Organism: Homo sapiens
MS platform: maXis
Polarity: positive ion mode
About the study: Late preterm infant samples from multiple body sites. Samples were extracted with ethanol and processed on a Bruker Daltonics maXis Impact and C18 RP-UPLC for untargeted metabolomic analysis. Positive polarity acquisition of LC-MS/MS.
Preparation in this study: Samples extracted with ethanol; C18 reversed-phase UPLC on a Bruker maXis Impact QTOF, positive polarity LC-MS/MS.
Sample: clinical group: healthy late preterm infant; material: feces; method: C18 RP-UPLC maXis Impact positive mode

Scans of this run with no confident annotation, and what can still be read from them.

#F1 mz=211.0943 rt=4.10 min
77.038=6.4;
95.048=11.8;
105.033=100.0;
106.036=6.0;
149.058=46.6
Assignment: Peaks explained: 149.058 C9H9O2+, 105.033 C7H5O+, 95.048 C6H7O+, 77.038 C6H5+. Likely 2-(2-Hydroxyethoxy)ethyl benzoate, O=C(OCCOCCO)c1ccccc1 (C11H14O4, [M+H]+). Class: Benzene and substituted derivatives.
Structure candidates for C11H14O4 [M+H]+, most likely first: 2-(2-Hydroxyethoxy)ethyl benzoate, O=C(OCCOCCO)c1ccccc1: 75% | not listed: 25%

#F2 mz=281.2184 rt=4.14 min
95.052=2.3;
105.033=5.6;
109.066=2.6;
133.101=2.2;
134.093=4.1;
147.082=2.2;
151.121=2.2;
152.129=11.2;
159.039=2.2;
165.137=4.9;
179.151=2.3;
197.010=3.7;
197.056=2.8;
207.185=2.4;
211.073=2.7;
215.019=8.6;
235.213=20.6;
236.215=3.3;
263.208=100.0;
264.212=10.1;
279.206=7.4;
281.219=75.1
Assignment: Precursor loses H2O to 263.208, CH2O2 to 235.213. Fragment formulas: 263.208 C16H27N2O+, 105.033 C7H5O+. Ion C16H29N2O2+, likely [M+H]+ of C16H28N2O2; structure open.

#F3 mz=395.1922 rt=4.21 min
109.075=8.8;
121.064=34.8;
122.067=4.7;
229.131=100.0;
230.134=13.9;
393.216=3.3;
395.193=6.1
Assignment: Main product ions: 229.131 C14H17N2O+, 121.064 C8H9O+, 109.075 C6H9N2+. Ion formula probably C23H27N2O4+.

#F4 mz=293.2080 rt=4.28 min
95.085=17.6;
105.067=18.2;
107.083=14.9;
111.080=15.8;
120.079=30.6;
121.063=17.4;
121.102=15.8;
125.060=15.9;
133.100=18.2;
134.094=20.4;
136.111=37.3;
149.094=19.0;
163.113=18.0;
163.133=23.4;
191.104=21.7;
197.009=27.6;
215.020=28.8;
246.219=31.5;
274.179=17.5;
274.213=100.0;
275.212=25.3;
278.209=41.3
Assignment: By mass alone: 121.102 C9H13+. No confident formula. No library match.

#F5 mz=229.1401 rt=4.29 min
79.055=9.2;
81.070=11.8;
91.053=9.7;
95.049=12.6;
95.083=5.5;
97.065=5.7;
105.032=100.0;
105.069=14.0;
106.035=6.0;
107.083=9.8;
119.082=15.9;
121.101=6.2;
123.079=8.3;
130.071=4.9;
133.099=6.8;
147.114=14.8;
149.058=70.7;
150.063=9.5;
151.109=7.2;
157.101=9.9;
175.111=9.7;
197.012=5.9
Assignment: Fragments: 149.058 C9H9O2+, 105.069 C8H9+, 105.032 C7H5O+, 95.049 C6H7O+. Ion C12H21O4+, likely [M+H]+ of C12H20O4; structure open.

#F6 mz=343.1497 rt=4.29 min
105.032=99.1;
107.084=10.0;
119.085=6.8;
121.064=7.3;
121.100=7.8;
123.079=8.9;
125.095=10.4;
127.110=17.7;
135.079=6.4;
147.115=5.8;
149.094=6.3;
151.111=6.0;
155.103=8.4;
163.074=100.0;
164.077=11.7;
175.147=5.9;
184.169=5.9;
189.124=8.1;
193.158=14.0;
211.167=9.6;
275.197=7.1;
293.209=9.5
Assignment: Tentatively Di(propylene glycol) dibenzoate, CC(COCC(C)OC(=O)c1ccccc1)OC(=O)c1ccccc1 or a related isomer (C20H22O5, [M+H]+). A better scan would help confirm this.
Structure candidates for C20H22O5 [M+H]+, most likely first: Di(propylene glycol) dibenzoate, CC(COCC(C)OC(=O)c1ccccc1)OC(=O)c1ccccc1: 29% | 3-(3-benzoyloxypropoxy)propyl benzoate, O=C(OCCCOCCCOC(=O)c1ccccc1)c1ccccc1: 14% | 2-(2-benzoyloxypropoxy)propyl benzoate, CC(COC(=O)c1ccccc1)OCC(C)OC(=O)c1ccccc1: 11% | 2-(1-benzoyloxypropan-2-yloxy)propyl benzoate, CC(COC(=O)c1ccccc1)OC(C)COC(=O)c1ccccc1: 5% | not listed: 41%

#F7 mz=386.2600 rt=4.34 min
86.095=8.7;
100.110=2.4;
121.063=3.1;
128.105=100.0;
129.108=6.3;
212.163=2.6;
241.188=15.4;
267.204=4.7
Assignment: Assigned ions: 241.188 C13H25N2O2+, 128.105 C7H14NO+, 86.095 C5H12N+. Ion C19H36N3O5+, likely [M+H]+ of C19H35N3O5; structure open.

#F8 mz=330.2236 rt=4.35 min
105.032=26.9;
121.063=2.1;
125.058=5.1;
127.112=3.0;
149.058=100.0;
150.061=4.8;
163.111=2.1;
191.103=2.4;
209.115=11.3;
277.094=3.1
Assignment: Ion C17H32NO5+, likely [M+NH4]+ of C17H28O5; structure open. A better scan would help confirm this.

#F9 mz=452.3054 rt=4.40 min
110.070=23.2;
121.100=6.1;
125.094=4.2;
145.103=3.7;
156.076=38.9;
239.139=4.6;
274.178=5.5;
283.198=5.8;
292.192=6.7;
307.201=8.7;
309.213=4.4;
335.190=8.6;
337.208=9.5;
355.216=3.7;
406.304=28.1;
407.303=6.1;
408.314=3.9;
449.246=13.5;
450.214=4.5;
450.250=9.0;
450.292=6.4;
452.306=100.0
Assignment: Ion C24H42N3O5+, likely [M+H]+ of C24H41N3O5; structure open. Class: Carboxylic acids and derivatives. A better scan would help confirm this.
Structure candidates for C24H41N3O5 [M+H]+, most likely first: O=C(O)CCCCCCCCCCCCCCCCC(=O)NC(Cc1cnc[nH]1)C(=O)O (in silico): 11% | O=C(CCCCCCCC1OC1CCCCCCCCO)NC(Cc1cnc[nH]1)C(=O)O (in silico): 4% | not listed: 85%

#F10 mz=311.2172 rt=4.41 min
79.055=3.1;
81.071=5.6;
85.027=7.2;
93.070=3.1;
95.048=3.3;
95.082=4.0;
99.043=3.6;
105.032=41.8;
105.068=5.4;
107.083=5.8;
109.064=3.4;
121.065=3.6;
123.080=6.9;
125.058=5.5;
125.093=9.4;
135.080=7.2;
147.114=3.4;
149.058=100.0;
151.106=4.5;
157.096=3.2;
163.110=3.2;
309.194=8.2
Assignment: Fragment formulas: 149.058 C9H9O2+, 135.080 C9H11O+, 105.032 C7H5O+. Ion formula probably C18H31O4+.

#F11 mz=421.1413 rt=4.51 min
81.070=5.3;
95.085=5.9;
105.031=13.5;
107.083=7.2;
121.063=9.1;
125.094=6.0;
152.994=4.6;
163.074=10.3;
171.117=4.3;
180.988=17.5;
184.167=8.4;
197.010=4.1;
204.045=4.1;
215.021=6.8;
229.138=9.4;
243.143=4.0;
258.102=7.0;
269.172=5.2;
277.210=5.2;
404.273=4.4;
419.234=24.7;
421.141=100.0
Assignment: Ion formula probably C19H26NaO9+. A better scan would help confirm this.

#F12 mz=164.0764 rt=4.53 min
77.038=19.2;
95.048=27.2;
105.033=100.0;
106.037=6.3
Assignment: Ion formula C10H11O2+; adduct and structure open. The selected precursor is its M+1 isotope peak.

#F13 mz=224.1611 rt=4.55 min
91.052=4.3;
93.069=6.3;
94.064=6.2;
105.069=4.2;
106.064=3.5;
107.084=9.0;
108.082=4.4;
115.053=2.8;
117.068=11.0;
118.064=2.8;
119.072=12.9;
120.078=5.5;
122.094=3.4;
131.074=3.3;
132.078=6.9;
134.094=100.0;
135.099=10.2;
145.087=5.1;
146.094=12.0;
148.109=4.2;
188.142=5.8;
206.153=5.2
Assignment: Ion C13H22NO2+, likely [M+H]+ of C13H21NO2; structure open. A better scan would help confirm this.

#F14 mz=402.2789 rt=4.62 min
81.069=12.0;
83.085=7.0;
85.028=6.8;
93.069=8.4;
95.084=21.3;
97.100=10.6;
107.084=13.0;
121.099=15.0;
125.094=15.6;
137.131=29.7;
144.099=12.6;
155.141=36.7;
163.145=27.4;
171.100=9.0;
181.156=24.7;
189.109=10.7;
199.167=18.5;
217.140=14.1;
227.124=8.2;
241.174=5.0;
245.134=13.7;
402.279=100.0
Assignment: By mass alone: 97.100 C7H13+, 83.085 C6H11+. No confident formula. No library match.

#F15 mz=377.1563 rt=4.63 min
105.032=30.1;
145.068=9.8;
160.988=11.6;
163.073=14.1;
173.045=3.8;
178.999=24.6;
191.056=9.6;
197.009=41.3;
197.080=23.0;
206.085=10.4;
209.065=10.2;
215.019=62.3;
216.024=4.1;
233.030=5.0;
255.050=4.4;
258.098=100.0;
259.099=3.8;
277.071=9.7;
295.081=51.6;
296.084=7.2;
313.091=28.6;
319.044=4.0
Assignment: Candidate ion formulas, none certain: C16H29N2O4S2+ (score 0.15, explains 95%). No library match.

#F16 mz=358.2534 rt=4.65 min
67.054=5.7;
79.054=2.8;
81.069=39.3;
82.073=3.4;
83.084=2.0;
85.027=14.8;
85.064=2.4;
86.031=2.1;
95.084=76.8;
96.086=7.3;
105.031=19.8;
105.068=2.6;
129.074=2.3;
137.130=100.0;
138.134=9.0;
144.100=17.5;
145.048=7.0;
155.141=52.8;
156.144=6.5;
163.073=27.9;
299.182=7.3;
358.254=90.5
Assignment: Fragments: 155.141 C10H19O+, 137.130 C10H17+, 95.084 C7H11+, 81.069 C6H9+. Ion C19H36NO5+, likely [M+H]+ of C19H35NO5; structure open.

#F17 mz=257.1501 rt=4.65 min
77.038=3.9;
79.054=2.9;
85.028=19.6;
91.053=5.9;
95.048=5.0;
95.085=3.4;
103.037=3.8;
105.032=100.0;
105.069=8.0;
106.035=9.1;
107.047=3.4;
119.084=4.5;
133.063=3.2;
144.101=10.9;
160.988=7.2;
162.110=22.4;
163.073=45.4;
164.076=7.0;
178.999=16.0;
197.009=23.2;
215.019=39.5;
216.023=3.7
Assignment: Ion formula C17H21O2+; adduct and structure open. A better scan would help confirm this. Some main peaks are unassigned, so the spectrum may be mixed.

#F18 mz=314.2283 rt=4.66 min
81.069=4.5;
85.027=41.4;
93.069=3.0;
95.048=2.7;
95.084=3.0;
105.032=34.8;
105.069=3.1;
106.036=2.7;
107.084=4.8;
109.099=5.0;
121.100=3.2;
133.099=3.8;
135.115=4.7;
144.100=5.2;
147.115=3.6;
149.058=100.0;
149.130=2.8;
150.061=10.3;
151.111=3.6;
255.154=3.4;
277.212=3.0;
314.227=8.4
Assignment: Ion formula probably C17H32NO4+. A better scan would help confirm this.

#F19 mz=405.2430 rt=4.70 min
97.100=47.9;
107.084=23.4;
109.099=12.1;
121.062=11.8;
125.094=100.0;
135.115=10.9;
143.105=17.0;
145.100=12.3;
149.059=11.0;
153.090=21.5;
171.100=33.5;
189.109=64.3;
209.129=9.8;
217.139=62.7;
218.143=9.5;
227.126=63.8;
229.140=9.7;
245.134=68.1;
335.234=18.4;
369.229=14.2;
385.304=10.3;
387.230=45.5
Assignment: Precursor loses H2O to 387.230. Ion formula probably C20H37O8+.

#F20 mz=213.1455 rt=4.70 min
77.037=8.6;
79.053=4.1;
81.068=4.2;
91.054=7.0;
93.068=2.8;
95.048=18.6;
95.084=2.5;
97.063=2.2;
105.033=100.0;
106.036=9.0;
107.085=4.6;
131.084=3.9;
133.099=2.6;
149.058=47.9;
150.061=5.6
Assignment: Ion formula C12H21O3+; adduct and structure open. A better scan would help confirm this.

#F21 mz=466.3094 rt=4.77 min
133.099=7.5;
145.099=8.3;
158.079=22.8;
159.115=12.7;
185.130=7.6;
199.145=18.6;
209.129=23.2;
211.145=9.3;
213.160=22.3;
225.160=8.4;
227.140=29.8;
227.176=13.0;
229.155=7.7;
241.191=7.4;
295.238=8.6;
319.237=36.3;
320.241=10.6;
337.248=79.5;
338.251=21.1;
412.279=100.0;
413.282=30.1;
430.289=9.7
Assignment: Precursor loses 3 H2O to 412.279. Likely glycocholic acid, CC(CCC(=O)NCC(=O)O)C1CCC2C3C(O)CC4CC(O)CCC4(C)C3CC(O)C12C or a close isomer (C26H43NO6, [M+H]+). Class: Steroids and steroid derivatives. A better scan would help confirm this.
Structure candidates for C26H43NO6 [M+H]+, most likely first: glycocholic acid, CC(CCC(=O)NCC(=O)O)C1CCC2C3C(O)CC4CC(O)CCC4(C)C3CC(O)C12C: 17% | CC(CCC(=O)NCC(=O)O)C1CCC2C3(O)CCC4CC(O)CCC4(C)C3CC(O)C12C: 6% | glycohyocholic acid, CC(CCC(=O)NCC(=O)O)C1CCC2C3C(O)C(O)C4CC(O)CCC4(C)C3CCC12C: 4% | CC(CCC(=O)NCC(=O)O)C1CCC2C3CC(O)C4C(O)CCCC4(C)C3CC(O)C12C: 3% | not listed: 70%

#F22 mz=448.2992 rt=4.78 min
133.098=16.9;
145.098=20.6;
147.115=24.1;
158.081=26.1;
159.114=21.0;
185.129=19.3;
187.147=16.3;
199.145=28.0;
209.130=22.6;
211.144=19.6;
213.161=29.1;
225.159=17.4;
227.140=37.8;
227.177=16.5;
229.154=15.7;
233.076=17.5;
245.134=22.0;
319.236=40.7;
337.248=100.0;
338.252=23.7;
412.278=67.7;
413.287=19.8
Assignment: Precursor loses 2 H2O to 412.278. Tentatively glycohyocholic acid, CC(CCC(=O)NCC(=O)O)C1CCC2C3C(O)C(O)C4CC(O)CCC4(C)C3CCC12C or a related isomer (C26H43NO6, [M+H-H2O]+). Class: Steroids and steroid derivatives. A better scan would help confirm this.
Structure candidates, most likely first: glycohyocholic acid, CC(CCC(=O)NCC(=O)O)C1CCC2C3C(O)C(O)C4CC(O)CCC4(C)C3CCC12C as [M+H-H2O]+: 8% | CC(CCC(=O)NCC(=O)O)C1CCC2C3C(O)C=C4CC(O)CCC4(C)C3CCC12C as [M+H]+: 4% | not listed: 88%
